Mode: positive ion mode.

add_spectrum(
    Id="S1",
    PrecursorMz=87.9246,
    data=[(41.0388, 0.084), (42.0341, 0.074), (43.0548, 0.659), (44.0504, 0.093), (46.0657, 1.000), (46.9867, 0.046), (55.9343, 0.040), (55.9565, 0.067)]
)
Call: No confident formula. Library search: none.

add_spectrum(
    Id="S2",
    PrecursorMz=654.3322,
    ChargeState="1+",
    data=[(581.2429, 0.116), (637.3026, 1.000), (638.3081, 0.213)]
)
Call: Tentative composition C33H54NO8P2+. This spectrum alone may not be enough to confirm it. Estimated probability 0.64.
Assigned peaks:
  581.2429 = C29H43O8P2+ loss of C4H11N
  637.3026 = C33H51O8P2+ loss of NH3
Chance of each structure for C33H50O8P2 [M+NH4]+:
  CC(C)(C)c1ccc(OP2(=O)OCC3(CO2)COP(=O)(Oc2ccc(C(C)(C)C)cc2C(C)(C)C)OC3)c(C(C)(C)C)c1, p=30%
  other, p=70%

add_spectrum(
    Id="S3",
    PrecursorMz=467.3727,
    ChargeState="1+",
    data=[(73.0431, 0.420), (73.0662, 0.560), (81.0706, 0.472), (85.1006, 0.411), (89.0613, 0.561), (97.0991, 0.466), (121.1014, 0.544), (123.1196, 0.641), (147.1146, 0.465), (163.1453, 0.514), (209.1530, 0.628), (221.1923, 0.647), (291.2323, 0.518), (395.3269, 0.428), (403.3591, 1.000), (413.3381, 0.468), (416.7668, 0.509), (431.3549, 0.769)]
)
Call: Tentative composition C28H51O5+.

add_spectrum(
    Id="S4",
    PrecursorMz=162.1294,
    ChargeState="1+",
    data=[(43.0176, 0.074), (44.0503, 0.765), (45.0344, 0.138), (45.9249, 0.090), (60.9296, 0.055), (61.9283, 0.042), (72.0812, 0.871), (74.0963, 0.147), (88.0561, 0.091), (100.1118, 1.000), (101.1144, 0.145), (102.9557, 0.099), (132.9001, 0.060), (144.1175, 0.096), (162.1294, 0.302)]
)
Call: Small ions: 100.1118 C6H14N+, 74.0963 C4H12N+, 44.0503 C2H6N+. No confident formula. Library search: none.

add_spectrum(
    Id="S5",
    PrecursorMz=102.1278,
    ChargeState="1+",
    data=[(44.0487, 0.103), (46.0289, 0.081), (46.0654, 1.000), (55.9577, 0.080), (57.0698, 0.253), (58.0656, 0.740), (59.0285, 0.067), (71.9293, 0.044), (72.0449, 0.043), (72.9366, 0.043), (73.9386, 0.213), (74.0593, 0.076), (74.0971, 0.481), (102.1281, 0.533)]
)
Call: Likely Triethylamine, CCN(CC)CC (C6H15N, [M+H]+). Estimated probability 0.79.
Assigned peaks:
  44.0487 = C2H6N+ loss of C4H10
  46.0654 = C2H8N+ loss of C4H8
  57.0698 = C4H9+ loss of C2H7N
  58.0656 = C3H8N+ loss of C3H8
  74.0971 = C4H12N+ loss of C2H4
  102.1281 = precursor
Chance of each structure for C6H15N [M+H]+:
  Triethylamine, CCN(CC)CC, p=79%
  other, p=21%

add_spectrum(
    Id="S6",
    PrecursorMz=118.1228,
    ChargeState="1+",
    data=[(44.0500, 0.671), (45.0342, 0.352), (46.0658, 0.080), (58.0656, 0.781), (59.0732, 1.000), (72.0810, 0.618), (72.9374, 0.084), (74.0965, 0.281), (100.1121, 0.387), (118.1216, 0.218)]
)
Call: Likely N,N-Diethylethanolamine, CCN(CC)CCO (C6H15NO, [M+H]+). Estimated probability 0.80.
Assigned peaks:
  44.0500 = C2H6N+ loss of C4H10O
  45.0342 = C2H5O+ loss of C4H11N
  46.0658 = C2H8N+ loss of C4H8O
  58.0656 = C3H8N+ loss of C3H8O
  72.0810 = C4H10N+ loss of C2H6O
  74.0965 = C4H12N+ loss of C2H4O
  100.1121 = C6H14N+ loss of H2O
  118.1216 = precursor
Chance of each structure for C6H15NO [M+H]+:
  N,N-Diethylethanolamine, CCN(CC)CCO, p=80%
  other, p=20%

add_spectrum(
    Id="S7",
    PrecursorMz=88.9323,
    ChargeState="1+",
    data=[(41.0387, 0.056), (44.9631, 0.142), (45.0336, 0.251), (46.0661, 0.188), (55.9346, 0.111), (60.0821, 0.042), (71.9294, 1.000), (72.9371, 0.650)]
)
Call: Likely inorganic or metal-containing ion. Estimated probability 0.80.

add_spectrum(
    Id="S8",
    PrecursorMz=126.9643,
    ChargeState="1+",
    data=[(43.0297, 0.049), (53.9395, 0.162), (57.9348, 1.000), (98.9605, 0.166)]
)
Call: Likely inorganic or metal-containing ion. Estimated probability 0.80.

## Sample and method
Species: Homo sapiens
Instrument: 6545 Q-TOF LC/MS
Study: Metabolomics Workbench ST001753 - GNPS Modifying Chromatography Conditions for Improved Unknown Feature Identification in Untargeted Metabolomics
